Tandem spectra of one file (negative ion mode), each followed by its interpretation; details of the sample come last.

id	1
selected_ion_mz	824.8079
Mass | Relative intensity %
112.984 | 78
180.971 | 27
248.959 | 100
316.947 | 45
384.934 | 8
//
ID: Reads as salt cluster ion (C12H12O24Na9K2-). CE 30.

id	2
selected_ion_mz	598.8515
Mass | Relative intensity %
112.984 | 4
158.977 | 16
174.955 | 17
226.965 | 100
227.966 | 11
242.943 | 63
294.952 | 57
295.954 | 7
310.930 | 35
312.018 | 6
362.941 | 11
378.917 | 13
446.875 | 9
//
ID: Likely inorganic or metal-containing ion. CE 20.

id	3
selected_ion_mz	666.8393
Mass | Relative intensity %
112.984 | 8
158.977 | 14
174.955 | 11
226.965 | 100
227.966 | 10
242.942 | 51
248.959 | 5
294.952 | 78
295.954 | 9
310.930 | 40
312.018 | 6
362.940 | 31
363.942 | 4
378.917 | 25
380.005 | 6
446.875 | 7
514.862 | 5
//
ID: Likely inorganic or metal-containing ion. CE 20.

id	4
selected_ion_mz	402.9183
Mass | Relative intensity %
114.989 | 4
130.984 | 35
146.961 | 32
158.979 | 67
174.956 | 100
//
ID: Likely inorganic or metal-containing ion. CE 40.

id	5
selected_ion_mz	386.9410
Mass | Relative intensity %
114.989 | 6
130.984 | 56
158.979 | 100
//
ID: Likely inorganic or metal-containing ion. CE 40.

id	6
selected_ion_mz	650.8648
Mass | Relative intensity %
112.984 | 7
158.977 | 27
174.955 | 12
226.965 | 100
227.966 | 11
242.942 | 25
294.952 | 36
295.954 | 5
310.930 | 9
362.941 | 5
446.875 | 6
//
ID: Likely inorganic or metal-containing ion. CE 25.

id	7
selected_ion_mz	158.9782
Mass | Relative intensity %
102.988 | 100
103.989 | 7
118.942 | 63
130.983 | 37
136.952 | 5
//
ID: Likely inorganic or metal-containing ion. CE 30.

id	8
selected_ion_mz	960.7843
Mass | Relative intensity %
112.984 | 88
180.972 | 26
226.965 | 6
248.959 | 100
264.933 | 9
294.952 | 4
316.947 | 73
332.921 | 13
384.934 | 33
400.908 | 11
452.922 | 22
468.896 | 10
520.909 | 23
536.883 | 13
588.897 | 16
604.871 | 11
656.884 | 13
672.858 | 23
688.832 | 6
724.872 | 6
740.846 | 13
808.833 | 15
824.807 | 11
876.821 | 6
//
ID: Reads as salt cluster ion (C14H10O24F6Na9K2-). CE 10.

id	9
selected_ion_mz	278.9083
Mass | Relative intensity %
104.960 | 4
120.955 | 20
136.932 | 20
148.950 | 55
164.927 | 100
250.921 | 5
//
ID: Likely inorganic or metal-containing ion. CE 25.

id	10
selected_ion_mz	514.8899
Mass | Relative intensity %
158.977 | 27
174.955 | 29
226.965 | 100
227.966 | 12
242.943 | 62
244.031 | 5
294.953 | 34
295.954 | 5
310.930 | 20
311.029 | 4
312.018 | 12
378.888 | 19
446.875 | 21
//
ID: Likely inorganic or metal-containing ion. CE 20.

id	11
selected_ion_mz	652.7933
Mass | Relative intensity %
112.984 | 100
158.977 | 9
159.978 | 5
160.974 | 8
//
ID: Likely inorganic or metal-containing ion. A better scan would help confirm this. CE 50.

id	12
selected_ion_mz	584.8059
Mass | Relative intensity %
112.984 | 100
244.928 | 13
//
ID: Likely inorganic or metal-containing ion. A better scan would help confirm this. CE 50.

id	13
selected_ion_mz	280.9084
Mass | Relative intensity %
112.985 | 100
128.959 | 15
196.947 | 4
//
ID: Reads as salt cluster ion (C4H4O8NaK2-). CE 10.

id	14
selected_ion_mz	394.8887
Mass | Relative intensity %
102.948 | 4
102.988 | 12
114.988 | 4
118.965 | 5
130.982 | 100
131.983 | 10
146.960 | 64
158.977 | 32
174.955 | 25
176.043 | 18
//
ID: Likely inorganic or metal-containing ion. A better scan would help confirm this. CE 50.

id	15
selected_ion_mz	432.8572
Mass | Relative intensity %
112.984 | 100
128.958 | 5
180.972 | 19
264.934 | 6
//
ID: Likely inorganic or metal-containing ion. CE 20.

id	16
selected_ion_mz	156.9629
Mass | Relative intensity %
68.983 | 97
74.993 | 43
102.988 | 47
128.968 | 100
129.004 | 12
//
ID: Likely inorganic or metal-containing ion. CE 30.

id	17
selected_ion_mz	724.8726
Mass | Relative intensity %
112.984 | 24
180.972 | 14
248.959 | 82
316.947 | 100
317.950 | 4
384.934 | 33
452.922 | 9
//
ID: Reads as salt cluster ion (C11H7O18F6Na8-). CE 20.

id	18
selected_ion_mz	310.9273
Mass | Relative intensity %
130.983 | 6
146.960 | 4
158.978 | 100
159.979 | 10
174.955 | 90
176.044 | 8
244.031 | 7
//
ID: Likely inorganic or metal-containing ion. CE 20.

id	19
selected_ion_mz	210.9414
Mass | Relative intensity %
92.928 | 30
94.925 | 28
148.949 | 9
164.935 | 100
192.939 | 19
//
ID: Likely inorganic or metal-containing ion. CE 10.

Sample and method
Organism listed for the study: Homo sapiens
Dataset: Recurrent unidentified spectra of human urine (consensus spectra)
